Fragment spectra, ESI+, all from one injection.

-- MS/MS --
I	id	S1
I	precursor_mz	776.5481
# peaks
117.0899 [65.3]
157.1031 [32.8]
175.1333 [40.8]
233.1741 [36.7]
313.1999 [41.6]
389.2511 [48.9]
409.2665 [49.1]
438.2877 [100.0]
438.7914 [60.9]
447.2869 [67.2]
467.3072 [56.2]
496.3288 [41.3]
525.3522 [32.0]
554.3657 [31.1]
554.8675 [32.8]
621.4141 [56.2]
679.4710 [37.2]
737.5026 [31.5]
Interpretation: No formula scored well. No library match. tR 9.9 min.

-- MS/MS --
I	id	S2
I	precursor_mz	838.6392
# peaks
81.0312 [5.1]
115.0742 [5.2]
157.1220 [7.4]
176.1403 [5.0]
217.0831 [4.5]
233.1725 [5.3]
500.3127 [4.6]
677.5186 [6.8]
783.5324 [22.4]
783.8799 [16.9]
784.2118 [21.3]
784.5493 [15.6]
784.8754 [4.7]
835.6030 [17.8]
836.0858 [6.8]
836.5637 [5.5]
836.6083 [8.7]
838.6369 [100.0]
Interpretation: Tentative composition C46H89NNaO10+. This ion alone may not settle the call. tR 9.9 min.

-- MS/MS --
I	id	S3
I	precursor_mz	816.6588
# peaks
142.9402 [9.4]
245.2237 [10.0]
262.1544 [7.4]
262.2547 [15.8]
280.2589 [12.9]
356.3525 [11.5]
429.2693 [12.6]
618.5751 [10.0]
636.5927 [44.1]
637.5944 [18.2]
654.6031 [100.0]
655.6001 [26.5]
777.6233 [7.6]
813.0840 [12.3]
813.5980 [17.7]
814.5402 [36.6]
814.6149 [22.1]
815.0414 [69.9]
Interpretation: The ion is C46H90NO10+. A better scan would help confirm this. tR 9.9 min.

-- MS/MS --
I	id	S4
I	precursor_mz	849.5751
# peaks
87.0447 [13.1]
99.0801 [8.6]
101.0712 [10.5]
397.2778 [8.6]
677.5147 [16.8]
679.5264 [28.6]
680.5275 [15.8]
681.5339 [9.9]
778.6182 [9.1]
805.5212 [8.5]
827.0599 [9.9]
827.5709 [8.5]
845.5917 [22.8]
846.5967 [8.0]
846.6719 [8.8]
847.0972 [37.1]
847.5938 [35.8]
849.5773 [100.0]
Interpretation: By mass alone: 101.0712 C4H9N2O+, 99.0801 C6H11O+. No formula scored well. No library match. tR 9.9 min.

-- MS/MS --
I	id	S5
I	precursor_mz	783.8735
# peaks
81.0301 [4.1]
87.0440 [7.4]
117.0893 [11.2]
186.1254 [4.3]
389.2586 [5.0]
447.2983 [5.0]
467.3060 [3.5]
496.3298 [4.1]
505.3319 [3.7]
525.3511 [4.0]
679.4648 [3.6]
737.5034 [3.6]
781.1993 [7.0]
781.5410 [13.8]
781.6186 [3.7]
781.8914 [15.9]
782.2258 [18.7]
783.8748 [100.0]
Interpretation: By mass alone: 87.0440 C4H7O2+. No formula scored well. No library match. tR 9.8 min.

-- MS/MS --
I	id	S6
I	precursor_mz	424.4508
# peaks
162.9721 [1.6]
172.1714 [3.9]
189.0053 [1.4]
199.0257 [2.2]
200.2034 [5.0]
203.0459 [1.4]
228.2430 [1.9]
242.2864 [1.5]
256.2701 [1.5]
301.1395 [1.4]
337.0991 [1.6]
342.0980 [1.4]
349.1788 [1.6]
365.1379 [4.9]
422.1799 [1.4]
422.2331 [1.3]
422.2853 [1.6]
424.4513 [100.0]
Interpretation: Tentative composition C28H58NO+. A better scan would help confirm this. tR 10.0 min.

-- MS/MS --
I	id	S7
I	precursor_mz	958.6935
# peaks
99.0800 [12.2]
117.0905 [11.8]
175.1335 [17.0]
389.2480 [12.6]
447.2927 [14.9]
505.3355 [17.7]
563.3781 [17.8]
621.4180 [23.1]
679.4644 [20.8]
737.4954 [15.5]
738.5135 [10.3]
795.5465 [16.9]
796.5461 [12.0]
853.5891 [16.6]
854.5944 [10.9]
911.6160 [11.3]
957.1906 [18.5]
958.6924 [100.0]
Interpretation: By mass alone: 117.0905 C6H13O2+, 99.0800 C6H11O+. No formula scored well. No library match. tR 9.7 min.

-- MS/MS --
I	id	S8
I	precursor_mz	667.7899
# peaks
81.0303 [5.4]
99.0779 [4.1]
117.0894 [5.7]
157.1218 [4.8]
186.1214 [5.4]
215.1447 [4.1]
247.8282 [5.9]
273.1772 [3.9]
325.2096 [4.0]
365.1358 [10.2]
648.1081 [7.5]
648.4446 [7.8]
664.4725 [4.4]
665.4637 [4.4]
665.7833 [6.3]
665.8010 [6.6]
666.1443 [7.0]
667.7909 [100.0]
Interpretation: Likely inorganic or metal-containing ion. A better scan would help confirm this. tR 9.9 min.

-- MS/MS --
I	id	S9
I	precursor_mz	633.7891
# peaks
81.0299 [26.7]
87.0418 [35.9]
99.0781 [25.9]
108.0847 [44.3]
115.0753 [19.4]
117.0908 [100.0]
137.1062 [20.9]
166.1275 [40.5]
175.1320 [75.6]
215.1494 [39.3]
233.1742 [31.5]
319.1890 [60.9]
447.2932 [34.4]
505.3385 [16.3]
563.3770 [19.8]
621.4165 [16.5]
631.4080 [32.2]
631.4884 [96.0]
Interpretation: By mass alone: 137.1062 C8H13N2+, 117.0908 C6H13O2+, 115.0753 C6H11O2+. No formula scored well. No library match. tR 9.8 min.

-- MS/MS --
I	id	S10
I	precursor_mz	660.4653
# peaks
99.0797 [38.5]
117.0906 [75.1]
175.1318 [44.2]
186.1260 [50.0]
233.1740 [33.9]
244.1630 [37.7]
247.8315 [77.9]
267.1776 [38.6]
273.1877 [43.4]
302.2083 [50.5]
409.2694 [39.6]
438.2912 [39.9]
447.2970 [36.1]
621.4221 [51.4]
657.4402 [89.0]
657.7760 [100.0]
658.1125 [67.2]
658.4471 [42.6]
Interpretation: By mass alone: 117.0906 C6H13O2+. No formula scored well. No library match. tR 10.0 min.

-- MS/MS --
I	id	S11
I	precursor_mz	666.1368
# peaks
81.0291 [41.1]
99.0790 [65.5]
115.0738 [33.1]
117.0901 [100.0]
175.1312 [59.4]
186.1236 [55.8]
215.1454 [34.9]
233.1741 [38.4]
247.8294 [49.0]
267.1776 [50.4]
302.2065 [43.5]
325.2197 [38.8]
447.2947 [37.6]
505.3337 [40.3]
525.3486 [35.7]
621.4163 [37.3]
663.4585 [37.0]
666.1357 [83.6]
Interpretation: Likely inorganic or metal-containing ion. A better scan would help confirm this. tR 10.0 min.

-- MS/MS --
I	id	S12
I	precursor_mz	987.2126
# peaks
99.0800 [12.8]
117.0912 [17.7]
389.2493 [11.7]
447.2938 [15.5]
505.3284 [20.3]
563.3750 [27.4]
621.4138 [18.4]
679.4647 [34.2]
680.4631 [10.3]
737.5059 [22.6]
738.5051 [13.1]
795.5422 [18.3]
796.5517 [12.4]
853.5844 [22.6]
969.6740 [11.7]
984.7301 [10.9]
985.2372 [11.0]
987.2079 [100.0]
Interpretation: By mass alone: 117.0912 C6H13O2+, 99.0800 C6H11O+. No formula scored well. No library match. tR 10.0 min.

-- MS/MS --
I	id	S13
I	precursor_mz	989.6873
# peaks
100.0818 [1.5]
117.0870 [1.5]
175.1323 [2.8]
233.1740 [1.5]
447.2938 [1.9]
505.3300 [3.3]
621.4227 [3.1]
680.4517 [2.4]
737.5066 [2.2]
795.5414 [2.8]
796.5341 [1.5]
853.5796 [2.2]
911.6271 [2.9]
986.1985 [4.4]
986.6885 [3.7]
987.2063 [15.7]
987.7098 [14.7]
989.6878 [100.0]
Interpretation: No formula scored well. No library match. tR 9.9 min.

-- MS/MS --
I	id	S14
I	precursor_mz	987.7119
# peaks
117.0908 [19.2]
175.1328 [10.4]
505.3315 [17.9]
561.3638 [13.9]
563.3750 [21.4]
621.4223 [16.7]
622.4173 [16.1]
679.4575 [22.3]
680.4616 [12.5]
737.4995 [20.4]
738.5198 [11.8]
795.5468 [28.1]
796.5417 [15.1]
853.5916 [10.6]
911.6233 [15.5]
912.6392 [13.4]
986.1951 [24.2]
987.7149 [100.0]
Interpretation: By mass alone: 117.0908 C6H13O2+. No formula scored well. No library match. tR 10.0 min.

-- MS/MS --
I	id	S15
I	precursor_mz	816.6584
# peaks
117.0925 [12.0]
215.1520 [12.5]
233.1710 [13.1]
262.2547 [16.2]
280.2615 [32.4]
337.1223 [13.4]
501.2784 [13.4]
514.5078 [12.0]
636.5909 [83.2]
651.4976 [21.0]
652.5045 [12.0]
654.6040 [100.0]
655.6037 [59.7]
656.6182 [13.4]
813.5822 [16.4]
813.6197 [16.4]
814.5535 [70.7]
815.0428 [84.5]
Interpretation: The ion is C46H90NO10+. A better scan would help confirm this. tR 9.9 min.

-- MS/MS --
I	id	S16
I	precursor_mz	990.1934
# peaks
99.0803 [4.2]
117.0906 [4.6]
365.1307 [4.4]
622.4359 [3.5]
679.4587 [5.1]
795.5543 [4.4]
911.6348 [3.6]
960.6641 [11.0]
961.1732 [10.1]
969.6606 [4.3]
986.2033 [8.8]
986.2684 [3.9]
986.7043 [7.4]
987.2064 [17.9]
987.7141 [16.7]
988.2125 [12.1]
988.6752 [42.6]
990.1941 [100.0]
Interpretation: By mass alone: 117.0906 C6H13O2+, 99.0803 C6H11O+. No formula scored well. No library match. tR 9.9 min.

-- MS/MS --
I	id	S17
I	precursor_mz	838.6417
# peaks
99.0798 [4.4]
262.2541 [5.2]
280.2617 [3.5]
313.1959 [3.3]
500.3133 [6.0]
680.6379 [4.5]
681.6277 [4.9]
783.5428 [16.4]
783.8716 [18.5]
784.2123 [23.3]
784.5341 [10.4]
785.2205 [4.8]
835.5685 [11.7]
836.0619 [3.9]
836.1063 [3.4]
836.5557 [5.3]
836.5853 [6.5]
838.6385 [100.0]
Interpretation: Tentative composition C46H89NNaO10+. This ion alone may not settle the call. tR 9.9 min.

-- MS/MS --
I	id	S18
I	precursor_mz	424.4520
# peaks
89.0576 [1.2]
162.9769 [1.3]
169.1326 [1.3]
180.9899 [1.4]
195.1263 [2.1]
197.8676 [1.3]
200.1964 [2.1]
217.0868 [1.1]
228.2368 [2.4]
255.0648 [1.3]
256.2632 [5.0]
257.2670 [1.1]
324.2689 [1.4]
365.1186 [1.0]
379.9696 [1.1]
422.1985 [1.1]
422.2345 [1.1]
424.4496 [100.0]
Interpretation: Tentative composition C28H58NO+. A better scan would help confirm this. tR 9.9 min.

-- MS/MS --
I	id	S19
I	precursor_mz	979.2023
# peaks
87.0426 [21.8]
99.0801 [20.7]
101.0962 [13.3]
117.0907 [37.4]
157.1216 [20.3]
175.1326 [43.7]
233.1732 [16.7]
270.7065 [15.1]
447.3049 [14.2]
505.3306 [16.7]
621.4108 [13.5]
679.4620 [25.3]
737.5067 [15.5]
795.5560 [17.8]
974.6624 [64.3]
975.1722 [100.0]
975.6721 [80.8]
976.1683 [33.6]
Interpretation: By mass alone: 157.1216 C9H17O2+, 117.0907 C6H13O2+, 101.0962 C6H13O+, 99.0801 C6H11O+. No formula scored well. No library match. tR 10.0 min.

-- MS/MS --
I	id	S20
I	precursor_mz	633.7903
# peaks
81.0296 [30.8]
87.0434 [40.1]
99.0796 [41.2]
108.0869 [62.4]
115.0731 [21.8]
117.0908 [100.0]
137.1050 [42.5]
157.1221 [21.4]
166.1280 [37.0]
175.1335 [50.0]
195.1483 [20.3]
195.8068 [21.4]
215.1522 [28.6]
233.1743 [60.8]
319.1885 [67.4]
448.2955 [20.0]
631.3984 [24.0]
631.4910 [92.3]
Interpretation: By mass alone: 157.1221 C9H17O2+, 117.0908 C6H13O2+, 87.0434 C4H7O2+. No formula scored well. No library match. tR 9.8 min.

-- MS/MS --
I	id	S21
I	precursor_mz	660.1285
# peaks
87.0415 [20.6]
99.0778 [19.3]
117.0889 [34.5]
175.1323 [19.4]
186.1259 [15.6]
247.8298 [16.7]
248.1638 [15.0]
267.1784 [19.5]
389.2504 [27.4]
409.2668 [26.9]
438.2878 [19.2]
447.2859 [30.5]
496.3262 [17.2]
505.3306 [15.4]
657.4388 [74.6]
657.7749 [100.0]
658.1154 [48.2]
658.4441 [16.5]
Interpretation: No formula scored well. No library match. tR 10.0 min.

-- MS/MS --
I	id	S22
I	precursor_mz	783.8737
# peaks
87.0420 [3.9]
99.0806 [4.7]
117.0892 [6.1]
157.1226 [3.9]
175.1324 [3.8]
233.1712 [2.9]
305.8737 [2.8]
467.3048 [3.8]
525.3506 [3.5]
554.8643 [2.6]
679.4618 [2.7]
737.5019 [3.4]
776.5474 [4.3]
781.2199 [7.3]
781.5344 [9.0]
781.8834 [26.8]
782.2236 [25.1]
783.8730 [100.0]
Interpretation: By mass alone: 99.0806 C6H11O+. No formula scored well. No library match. tR 9.8 min.

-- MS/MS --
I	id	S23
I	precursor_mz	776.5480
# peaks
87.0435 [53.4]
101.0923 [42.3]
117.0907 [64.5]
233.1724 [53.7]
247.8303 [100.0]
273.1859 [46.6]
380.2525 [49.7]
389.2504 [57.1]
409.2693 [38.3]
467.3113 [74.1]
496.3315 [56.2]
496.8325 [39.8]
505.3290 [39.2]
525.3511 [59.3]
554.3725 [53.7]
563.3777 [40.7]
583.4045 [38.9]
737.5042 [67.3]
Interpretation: By mass alone: 117.0907 C6H13O2+, 87.0435 C4H7O2+. No formula scored well. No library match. tR 9.8 min.

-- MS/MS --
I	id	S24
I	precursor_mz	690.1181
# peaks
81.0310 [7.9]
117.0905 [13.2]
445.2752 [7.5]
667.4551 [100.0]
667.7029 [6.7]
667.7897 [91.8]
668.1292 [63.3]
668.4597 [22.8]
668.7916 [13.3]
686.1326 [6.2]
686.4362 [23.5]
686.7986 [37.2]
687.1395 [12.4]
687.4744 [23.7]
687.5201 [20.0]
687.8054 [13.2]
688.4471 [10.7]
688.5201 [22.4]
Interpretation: By mass alone: 117.0905 C6H13O2+. No formula scored well. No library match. tR 10.1 min.

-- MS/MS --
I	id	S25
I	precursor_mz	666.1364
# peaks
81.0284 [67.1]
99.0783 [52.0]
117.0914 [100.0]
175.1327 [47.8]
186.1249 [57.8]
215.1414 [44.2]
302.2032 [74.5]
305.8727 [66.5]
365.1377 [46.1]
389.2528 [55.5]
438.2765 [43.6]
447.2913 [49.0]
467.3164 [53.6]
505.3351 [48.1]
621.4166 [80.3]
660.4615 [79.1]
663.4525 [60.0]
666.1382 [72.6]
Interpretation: Likely inorganic or metal-containing ion. A better scan would help confirm this. tR 9.9 min.

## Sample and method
Sample origin: Homo sapiens
MS platform: maXis
Run details: material: feces
Study: Danone fermentation study
Keywords: fecal, fermentation, fermented foods
